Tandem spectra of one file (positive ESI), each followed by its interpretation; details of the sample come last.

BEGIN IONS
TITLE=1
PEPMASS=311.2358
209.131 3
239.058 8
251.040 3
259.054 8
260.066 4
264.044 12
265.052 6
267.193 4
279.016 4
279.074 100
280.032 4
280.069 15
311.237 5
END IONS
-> Best ion formula, uncertain: C22H31O+. Another ion of the same compound would help confirm this. Much of the strong signal is not assigned to this ion. RT = 429 s

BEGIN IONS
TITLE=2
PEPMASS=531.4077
104.971 9
104.999 100 C3H5O2S+
106.005 7
123.010 10 C3H7O3S+
135.000 20
158.963 18
159.012 6
177.014 8
200.946 14
226.963 9
237.106 5
345.209 8 C18H33O4S+
487.375 5
489.397 6 C28H57O4S+
END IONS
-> Best ion formula, uncertain: C30H59O5S+. RT = 530 s.
Possible structures for C30H58O5S [M+H]+ (probability): Didodecyl 3,3'-sulphinylbispropionate, CCCCCCCCCCCCOC(=O)CC[S+]([O-])CCC(=O)OCCCCCCCCCCCC: 29%; CCCCCCCCCCCCOC(=O)CCSCC(O)C(=O)OCCCCCCCCCCCC: 4%; something else: 67%

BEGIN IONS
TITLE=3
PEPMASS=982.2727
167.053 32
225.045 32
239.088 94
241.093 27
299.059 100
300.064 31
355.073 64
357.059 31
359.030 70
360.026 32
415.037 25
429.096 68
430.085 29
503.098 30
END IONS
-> Reads as siloxane background ion. RT = 568 s

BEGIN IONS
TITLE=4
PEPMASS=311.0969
172.973 4
190.985 4
191.062 3
210.073 6
239.057 5
239.932 4
259.062 7
264.051 15
279.013 10
279.072 100 C14H10F3N2O+
280.039 7
280.081 7
291.091 4
END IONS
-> Tentatively COC(=O)c1cccnc1Nc1cccc(C(F)(F)F)c1C (C15H13F3N2O2, [M+H]+). RT = 605 s.
Possible structures for C15H13F3N2O2 [M+H]+ (probability): COC(=O)c1cccnc1Nc1cccc(C(F)(F)F)c1C: 68%; something else: 32%

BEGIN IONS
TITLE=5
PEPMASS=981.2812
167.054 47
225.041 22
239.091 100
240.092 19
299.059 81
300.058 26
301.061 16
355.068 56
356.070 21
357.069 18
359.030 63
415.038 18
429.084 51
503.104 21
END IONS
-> Reads as siloxane background ion. RT = 573 s

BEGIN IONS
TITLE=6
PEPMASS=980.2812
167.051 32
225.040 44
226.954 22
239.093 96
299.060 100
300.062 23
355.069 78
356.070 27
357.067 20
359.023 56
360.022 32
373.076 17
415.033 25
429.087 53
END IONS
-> Reads as siloxane background ion. RT = 578 s

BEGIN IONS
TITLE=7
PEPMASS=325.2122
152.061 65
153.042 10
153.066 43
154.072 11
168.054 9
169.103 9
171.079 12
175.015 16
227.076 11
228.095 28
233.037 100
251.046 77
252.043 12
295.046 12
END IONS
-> Ion formula C20H30NaO2+; adduct and structure open. Another ion of the same compound would help confirm this. Much of the strong signal is not assigned to this ion. RT = 414 s

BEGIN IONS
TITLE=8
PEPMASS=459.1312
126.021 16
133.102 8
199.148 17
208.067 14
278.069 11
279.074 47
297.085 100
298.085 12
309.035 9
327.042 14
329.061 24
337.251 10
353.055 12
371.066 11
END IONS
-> Unassigned. RT = 248 s

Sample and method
Source given for the study: animalia
Acquired on: maXis
Preparation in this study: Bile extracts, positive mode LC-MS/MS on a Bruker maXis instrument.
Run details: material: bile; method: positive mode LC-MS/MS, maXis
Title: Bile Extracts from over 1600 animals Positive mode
